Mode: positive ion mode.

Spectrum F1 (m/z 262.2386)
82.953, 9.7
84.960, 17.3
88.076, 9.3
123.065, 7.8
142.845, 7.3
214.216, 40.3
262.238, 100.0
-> Best ion formula, uncertain: C14H32NO3+. A better scan would help confirm this. Eluted at 174 s.

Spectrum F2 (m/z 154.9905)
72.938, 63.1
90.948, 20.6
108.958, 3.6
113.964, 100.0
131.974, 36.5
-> Reads as inorganic or metal-containing ion. Eluted at 187 s.

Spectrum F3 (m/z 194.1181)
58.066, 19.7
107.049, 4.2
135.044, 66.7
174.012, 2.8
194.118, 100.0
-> Tentatively (4-carboxyphenyl)methyl-trimethylazanium, C[N+](C)(C)Cc1ccc(C(=O)O)cc1 (C11H16NO2, [M]+). Eluted at 162 s.
Assigned peaks: 194.118 C11H16NO2+ (precursor) | 135.044 C8H7O2+ | 107.049 C7H7O+ | 58.066 C3H8N+
Chance of each structure for C11H16NO2 [M]+: (4-carboxyphenyl)methyl-trimethylazanium, C[N+](C)(C)Cc1ccc(C(=O)O)cc1: 58% | (3-carboxyphenyl)methyl-trimethylazanium, C[N+](C)(C)Cc1cccc(C(=O)O)c1: 6% | none of these: 36%

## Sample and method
Organism: Homo sapiens
Acquired on: Q Exactive
Study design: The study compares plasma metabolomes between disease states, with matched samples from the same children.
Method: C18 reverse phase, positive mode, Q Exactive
Material: blood plasma
Extract: methanol-water 4:1
Clinical group: Kawasaki disease, acute illness
Data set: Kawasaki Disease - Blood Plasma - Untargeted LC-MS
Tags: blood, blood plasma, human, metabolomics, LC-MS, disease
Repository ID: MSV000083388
